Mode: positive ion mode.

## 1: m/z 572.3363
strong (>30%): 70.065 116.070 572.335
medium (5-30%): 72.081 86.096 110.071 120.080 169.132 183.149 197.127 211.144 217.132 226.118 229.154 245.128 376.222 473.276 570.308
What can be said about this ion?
Small ions: 116.070 C5H10NO2+, 86.096 C5H12N+, 72.081 C4H10N+, 70.065 C4H8N+. Possible markers: 86.096 (leucine or isoleucine immonium), 70.065 (proline immonium). Retention time: 352 s.

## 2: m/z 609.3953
strong (>30%): 70.065 [C4H8N+] 183.149 211.144 [C11H19N2O2+] 286.176 [C13H24N3O4+] 609.397 [C30H53N6O7+ (precursor)]
medium (5-30%): 86.096 [C5H12N+] 184.152 189.123 [C8H17N2O3+] 212.147 287.180 306.218 [C17H28N3O2+]
weak (<5%): 126.055 [C6H8NO2+] 324.229 399.259
Annotation?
Tentatively CCC(C)C(N)C(=O)NC(CC(C)C)C(=O)N1CCCC1C(=O)NC(C(=O)N1CCCC1C(=O)NC(C)C(=O)O)C(C)C or a related isomer (C30H52N6O7, [M+H]+). Class: Polypeptides. Estimated probability 0.50. Retention time: 345 s.

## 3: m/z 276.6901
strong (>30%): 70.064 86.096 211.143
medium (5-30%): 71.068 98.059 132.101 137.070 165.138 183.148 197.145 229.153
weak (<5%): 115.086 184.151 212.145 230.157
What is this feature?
Small ions: 70.064 C4H8N+. Possible markers: 70.064 (proline immonium). Retention time: 365 s.

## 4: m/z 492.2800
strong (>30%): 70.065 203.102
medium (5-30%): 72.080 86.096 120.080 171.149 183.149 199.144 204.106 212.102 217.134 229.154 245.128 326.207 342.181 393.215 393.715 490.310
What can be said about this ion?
Small ions: 171.149 C9H19N2O+, 86.096 C5H12N+, 72.080 C4H10N+, 70.065 C4H8N+. Possible markers: 86.096 (leucine or isoleucine immonium), 70.065 (proline immonium). Retention time: 345 s.

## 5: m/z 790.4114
strong (>30%): 229.153 286.175 383.227 790.412 [C41H56N7O9+ (precursor)]
medium (5-30%): 70.064 [C4H8N+] 120.080 136.075 [C8H10NO+] 155.080 [C7H11N2O2+] 217.132 [C13H17N2O+] 230.156 233.127 [C13H17N2O2+] 245.127 [C14H17N2O2+] 261.122 [C14H17N2O3+] 384.230 390.179 [C23H24N3O3+]
weak (<5%): 287.178 337.221 408.190
What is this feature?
[M+H]+ of C41H55N7O9; probably CCC(C)C(NC(=O)C1CCCN1C(=O)CNC(=O)C1CCCN1C(=O)C(Cc1ccccc1)NC(=O)C1CCCN1C(=O)C(N)Cc1ccc(O)cc1)C(=O)O or a near isomer. Estimated probability 0.73. Retention time: 362 s.
Candidates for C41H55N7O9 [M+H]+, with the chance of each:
0.73 CCC(C)C(NC(=O)C1CCCN1C(=O)CNC(=O)C1CCCN1C(=O)C(Cc1ccccc1)NC(=O)C1CCCN1C(=O)C(N)Cc1ccc(O)cc1)C(=O)O
0.27 other

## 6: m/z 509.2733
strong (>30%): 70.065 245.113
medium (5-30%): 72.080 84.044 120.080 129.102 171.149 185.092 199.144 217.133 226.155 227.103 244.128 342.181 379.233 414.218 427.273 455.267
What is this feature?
Small ions: 84.044 C4H6NO+, 72.080 C4H10N+, 70.065 C4H8N+. Possible markers: 70.065 (proline immonium). Retention time: 353 s.

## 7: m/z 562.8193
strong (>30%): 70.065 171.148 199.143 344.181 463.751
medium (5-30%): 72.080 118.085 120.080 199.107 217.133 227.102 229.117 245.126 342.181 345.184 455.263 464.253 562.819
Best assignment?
Small ions: 118.085 C5H12NO2+, 72.080 C4H10N+, 70.065 C4H8N+. Possible markers: 70.065 (proline immonium). Retention time: 365 s.

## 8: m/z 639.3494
strong (>30%): 132.080 [C9H10N+] 201.138 [C13H17N2+] 229.133 [C14H17N2O+] 257.128 [C15H17N2O2+] 639.348 [C33H47N6O7+ (precursor)]
medium (5-30%): 70.065 [C4H8N+] 84.080 [C5H10N+] 133.084 167.081 [C8H11N2O2+] 183.149 202.141 211.143 [C11H19N2O2+] 215.138 [C10H19N2O3+] 230.135 258.131 298.175 [C14H24N3O4+] 395.229 637.426
What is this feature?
Likely formula C33H46N6O7 ([M+H]+, ion C33H47N6O7+). Estimated probability 0.72. Retention time: 349 s.

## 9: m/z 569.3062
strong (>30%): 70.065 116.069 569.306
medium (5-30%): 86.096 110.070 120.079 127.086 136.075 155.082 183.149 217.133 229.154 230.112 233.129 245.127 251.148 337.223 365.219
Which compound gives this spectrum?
Small ions: 116.069 C5H10NO2+, 86.096 C5H12N+, 70.065 C4H8N+. Possible markers: 86.096 (leucine or isoleucine immonium), 70.065 (proline immonium). Retention time: 360 s.

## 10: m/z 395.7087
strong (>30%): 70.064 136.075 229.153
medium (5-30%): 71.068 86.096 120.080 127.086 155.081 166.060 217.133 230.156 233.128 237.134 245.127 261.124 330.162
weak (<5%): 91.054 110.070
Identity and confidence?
Small ions: 86.096 C5H12N+, 70.064 C4H8N+. Possible markers: 70.064 (proline immonium). Retention time: 362 s.

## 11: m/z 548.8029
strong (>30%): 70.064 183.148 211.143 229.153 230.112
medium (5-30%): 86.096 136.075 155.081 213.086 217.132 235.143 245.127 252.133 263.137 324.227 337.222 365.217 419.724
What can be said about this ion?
Small ions: 86.096 C5H12N+, 70.064 C4H8N+. Possible markers: 70.064 (proline immonium). Retention time: 361 s.

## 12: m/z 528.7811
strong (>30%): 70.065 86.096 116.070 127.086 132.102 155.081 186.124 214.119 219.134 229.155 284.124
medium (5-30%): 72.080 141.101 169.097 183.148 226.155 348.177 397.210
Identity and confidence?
Small ions: 116.070 C5H10NO2+, 86.096 C5H12N+, 72.080 C4H10N+, 70.065 C4H8N+. Possible markers: 86.096 (leucine or isoleucine immonium), 70.065 (proline immonium). Retention time: 352 s.

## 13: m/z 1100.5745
strong (>30%): 365.218 594.325 1100.578 [C55H78N11O13+ (precursor)]
medium (5-30%): 217.133 [C13H17N2O+] 230.113 245.128 [C14H17N2O2+] 263.139 [C14H19N2O3+] 337.224 360.192 366.221 552.376 595.329 609.340 838.447
weak (<5%): 399.203 440.251 839.450 871.472
Identity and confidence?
The ion is C55H78N11O13+. Class: Carboxylic acids and derivatives. Estimated probability 0.98. Retention time: 356 s.

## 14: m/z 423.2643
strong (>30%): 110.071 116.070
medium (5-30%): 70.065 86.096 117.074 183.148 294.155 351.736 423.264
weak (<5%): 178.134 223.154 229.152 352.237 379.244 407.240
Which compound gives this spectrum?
Small ions: 116.070 C5H10NO2+, 86.096 C5H12N+, 70.065 C4H8N+. Possible markers: 86.096 (leucine or isoleucine immonium), 70.065 (proline immonium). Retention time: 349 s.

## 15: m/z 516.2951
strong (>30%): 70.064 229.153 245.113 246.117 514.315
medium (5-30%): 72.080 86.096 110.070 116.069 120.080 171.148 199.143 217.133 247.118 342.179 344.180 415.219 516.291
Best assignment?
Small ions: 116.069 C5H10NO2+, 86.096 C5H12N+, 72.080 C4H10N+, 70.064 C4H8N+. Possible markers: 86.096 (leucine or isoleucine immonium), 70.064 (proline immonium). Retention time: 361 s.

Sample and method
Source: Burkholderia
Instrument: impact
Sample: time: 24 h; medium: LB; extract: solid-phase extraction
Study: Burkholderia trimethoprim LB
Keywords: Burkholderia, Trimethoprim
